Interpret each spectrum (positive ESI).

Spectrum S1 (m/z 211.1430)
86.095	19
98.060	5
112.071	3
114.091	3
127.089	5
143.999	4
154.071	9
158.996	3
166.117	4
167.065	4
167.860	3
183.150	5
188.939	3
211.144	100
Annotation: Tentative composition C11H19N2O2+. Eluted at 264 s.

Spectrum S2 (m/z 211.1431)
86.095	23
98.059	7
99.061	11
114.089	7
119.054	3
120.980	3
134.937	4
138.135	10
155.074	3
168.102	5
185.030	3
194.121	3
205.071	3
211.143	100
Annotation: Ion formula C11H19N2O2+; adduct and structure open. This scan alone may not settle the call. Eluted at 240 s.

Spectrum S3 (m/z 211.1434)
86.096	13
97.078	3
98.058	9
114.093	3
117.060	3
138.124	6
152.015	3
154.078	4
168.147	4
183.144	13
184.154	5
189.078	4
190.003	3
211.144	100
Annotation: Tentatively Cyclo(proline-leucine), CC(C)CC1NC(=O)C2CCCN2C1=O or a related isomer (C11H18N2O2, [M+H]+). Eluted at 284 s.

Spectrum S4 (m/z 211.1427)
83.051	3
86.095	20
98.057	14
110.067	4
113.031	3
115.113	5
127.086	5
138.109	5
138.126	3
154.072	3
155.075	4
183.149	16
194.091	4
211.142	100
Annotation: Likely formula C11H18N2O2 ([M+H]+, ion C11H19N2O2+). Eluted at 269 s.

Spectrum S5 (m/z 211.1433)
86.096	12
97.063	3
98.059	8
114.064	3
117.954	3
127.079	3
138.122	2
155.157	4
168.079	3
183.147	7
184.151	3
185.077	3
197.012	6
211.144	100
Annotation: Ion formula C11H19N2O2+; adduct and structure open. This scan alone may not settle the call. Eluted at 304 s.

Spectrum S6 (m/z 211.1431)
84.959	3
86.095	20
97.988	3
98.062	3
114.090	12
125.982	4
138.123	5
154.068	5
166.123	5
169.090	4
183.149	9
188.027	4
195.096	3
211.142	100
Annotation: Tentatively Cyclo(proline-leucine), CC(C)CC1NC(=O)C2CCCN2C1=O or a related isomer (C11H18N2O2, [M+H]+). Eluted at 240 s.
Fragment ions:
- m/z 86.095 C5H12N+
- m/z 114.090 C6H12NO+
- m/z 166.123 C10H16NO+
- m/z 183.149 C10H19N2O+
- m/z 211.142 C11H19N2O2+ precursor
Chance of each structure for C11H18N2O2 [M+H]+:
- 39% Cyclo(proline-leucine), CC(C)CC1NC(=O)C2CCCN2C1=O
- 4% CCCCC1NC(=O)C2CCCN2C1=O
- 57% something else

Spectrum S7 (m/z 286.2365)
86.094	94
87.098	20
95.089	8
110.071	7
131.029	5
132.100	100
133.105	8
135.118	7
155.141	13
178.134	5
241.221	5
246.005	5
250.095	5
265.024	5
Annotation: Likely formula C16H31NO3 ([M+H]+, ion C16H32NO3+). This scan alone may not settle the call. Eluted at 273 s.
Fragment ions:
- m/z 132.100 C6H14NO2+
- m/z 155.141 C10H19O+
Chance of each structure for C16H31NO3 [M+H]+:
- 28% Leu-C10:0, CCCCCCCCCC(=O)NC(CC(C)C)C(=O)O
- 4% 2-(decanoylamino)hexanoic acid, CCCCCCCCCC(=O)NC(CCCC)C(=O)O
- 3% 2-(decanoylamino)-3-methylpentanoic acid, CCCCCCCCCC(=O)NC(C(=O)O)C(C)CC (in silico)
- 65% something else

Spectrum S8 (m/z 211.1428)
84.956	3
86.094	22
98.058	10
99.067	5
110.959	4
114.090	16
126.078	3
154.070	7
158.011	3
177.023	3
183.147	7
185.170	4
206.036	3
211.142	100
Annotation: Tentative composition C11H19N2O2+. Eluted at 262 s.

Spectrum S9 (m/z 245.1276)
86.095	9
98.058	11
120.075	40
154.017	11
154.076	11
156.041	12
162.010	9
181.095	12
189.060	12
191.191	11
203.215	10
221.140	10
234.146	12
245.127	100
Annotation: Tentative composition C14H17N2O2+. This scan alone may not settle the call. Eluted at 248 s.

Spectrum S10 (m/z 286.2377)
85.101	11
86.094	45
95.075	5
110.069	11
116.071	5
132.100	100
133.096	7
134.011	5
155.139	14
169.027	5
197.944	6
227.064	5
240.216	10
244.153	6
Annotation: Likely formula C16H31NO3 ([M+H]+, ion C16H32NO3+). Eluted at 272 s.
Fragment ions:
- m/z 85.101 C6H13+
- m/z 116.071 C5H10NO2+
- m/z 132.100 C6H14NO2+
Chance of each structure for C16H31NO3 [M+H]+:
- 12% Leu-C10:0, CCCCCCCCCC(=O)NC(CC(C)C)C(=O)O
- 5% 2-(decanoylamino)-3-methylpentanoic acid, CCCCCCCCCC(=O)NC(C(=O)O)C(C)CC (in silico)
- 83% something else

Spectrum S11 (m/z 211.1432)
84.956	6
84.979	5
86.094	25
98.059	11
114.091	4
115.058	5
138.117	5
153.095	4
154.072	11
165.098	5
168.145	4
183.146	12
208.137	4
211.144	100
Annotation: Ion formula C11H19N2O2+; adduct and structure open. This scan alone may not settle the call. Eluted at 270 s.

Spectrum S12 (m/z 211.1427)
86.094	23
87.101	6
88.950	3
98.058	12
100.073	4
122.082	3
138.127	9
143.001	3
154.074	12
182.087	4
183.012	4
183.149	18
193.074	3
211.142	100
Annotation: Likely formula C11H18N2O2 ([M+H]+, ion C11H19N2O2+). Eluted at 278 s.

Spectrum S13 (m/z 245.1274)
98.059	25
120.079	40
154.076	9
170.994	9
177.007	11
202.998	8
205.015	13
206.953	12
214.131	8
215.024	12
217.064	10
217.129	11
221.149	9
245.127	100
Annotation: Ion formula C14H17N2O2+; adduct and structure open. This scan alone may not settle the call. Eluted at 250 s.

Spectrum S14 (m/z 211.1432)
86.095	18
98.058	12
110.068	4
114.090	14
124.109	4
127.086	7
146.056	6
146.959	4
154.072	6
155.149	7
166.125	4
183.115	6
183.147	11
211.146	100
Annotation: Tentatively Cyclo(proline-leucine), CC(C)CC1NC(=O)C2CCCN2C1=O or a related isomer (C11H18N2O2, [M+H]+). Eluted at 267 s.

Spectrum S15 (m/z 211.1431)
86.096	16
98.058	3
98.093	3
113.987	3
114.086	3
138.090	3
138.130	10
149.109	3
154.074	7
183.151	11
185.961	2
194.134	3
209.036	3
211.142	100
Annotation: Tentatively Cyclo(proline-leucine), CC(C)CC1NC(=O)C2CCCN2C1=O or a related isomer (C11H18N2O2, [M+H]+). Eluted at 302 s.

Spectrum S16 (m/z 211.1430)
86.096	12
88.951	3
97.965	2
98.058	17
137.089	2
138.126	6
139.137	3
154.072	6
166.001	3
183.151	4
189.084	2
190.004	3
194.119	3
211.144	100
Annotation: Ion formula C11H19N2O2+; adduct and structure open. This scan alone may not settle the call. Eluted at 277 s.

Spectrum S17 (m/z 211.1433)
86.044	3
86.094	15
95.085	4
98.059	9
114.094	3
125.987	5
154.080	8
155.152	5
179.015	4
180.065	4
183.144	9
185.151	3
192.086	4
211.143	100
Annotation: Ion formula C11H19N2O2+; adduct and structure open. This scan alone may not settle the call. Eluted at 293 s.

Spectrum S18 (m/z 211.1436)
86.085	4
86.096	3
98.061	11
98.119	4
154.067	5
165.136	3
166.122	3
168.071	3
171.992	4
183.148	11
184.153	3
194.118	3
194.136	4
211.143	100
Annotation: Tentative composition C11H19N2O2+. Eluted at 299 s.
Fragment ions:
- m/z 86.096 C5H12N+
- m/z 98.061 C5H8NO+
- m/z 166.122 C10H16NO+
- m/z 183.148 C10H19N2O+
- m/z 194.118 C11H16NO2+
- m/z 211.143 C11H19N2O2+ precursor
Chance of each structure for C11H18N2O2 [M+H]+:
- 8% Cyclo(proline-leucine), CC(C)CC1NC(=O)C2CCCN2C1=O
- 8% CCCCC1NC(=O)C2CCCN2C1=O
- 84% something else

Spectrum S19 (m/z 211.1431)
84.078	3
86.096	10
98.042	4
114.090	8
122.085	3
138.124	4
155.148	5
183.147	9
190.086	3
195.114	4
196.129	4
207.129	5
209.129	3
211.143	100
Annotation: Likely formula C11H18N2O2 ([M+H]+, ion C11H19N2O2+). Eluted at 306 s.

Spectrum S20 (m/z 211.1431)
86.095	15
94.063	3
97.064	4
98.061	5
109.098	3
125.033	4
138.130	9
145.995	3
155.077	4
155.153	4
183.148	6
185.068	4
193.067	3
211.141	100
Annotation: Tentatively Cyclo(proline-leucine), CC(C)CC1NC(=O)C2CCCN2C1=O or a related isomer (C11H18N2O2, [M+H]+). This scan alone may not settle the call. Eluted at 305 s.
Fragment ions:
- m/z 86.095 C5H12N+
- m/z 94.063 C6H8N+
- m/z 97.064 C6H9O+
- m/z 98.061 C5H8NO+
- m/z 125.033 C5H5N2O2+
- m/z 155.153 C9H19N2+
- m/z 183.148 C10H19N2O+
Chance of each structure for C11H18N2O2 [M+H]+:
- 35% Cyclo(proline-leucine), CC(C)CC1NC(=O)C2CCCN2C1=O
- 6% CCCCC1NC(=O)C2CCCN2C1=O
- 59% something else

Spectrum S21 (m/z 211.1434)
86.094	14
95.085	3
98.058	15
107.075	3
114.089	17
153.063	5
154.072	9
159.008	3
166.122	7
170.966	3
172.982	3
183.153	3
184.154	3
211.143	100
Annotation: Tentative composition C11H19N2O2+. Eluted at 265 s.

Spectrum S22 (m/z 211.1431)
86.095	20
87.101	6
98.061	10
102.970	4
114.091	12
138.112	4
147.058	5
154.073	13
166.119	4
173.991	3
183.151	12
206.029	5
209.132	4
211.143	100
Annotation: Tentatively Cyclo(proline-leucine), CC(C)CC1NC(=O)C2CCCN2C1=O or a related isomer (C11H18N2O2, [M+H]+). Eluted at 253 s.

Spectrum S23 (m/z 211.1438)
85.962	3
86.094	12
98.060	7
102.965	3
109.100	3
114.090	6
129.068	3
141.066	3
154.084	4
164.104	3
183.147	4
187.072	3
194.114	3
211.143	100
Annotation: Tentative composition C11H19N2O2+. Eluted at 285 s.

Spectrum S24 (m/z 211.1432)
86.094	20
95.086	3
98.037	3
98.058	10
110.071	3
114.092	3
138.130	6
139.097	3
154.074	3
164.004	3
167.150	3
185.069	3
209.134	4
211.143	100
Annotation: Tentative composition C11H19N2O2+. Eluted at 283 s.

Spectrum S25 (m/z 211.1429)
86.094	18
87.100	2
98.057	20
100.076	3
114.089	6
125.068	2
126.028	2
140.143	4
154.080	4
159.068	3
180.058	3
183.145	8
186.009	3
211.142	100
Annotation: Tentative composition C11H19N2O2+. Eluted at 296 s.

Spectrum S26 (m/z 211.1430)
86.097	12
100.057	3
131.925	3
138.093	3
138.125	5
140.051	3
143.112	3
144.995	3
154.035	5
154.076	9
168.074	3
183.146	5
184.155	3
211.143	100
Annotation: Ion formula C11H19N2O2+; adduct and structure open. This scan alone may not settle the call. Eluted at 272 s.

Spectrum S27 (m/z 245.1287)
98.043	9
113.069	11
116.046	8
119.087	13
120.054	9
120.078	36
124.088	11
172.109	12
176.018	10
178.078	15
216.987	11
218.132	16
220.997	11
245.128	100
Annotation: Ion formula C14H17N2O2+; adduct and structure open. This scan alone may not settle the call. Eluted at 249 s.

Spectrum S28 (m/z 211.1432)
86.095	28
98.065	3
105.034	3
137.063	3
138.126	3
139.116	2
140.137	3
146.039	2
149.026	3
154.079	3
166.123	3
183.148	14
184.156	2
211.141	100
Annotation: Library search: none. Candidate ion formulas, none certain: C11H19N2O2+ (score 0.20, explains 42%). Losses from the precursor: CO to 183.148. Low-mass fragments fit 86.095 C5H12N+. Possible markers: 86.095 (leucine or isoleucine immonium). Eluted at 268 s.

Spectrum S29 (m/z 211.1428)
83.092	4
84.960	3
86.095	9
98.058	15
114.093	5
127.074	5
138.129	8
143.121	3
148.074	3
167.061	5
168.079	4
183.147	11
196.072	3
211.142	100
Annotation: Tentative composition C11H19N2O2+. Eluted at 292 s.

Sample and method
Source: Micrococcus luteus
MS platform: maXis 4G
Preparation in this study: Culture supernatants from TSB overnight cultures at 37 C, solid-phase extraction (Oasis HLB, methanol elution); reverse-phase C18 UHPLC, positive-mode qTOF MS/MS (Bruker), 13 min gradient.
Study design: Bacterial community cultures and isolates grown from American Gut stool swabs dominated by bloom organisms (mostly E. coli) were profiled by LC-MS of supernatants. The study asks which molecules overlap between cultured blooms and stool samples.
Material: culture supernatant
Medium: tryptic soy broth
Extract: solid-phase extraction, methanol eluate
Dataset: AMG Bloom Attack
Accession: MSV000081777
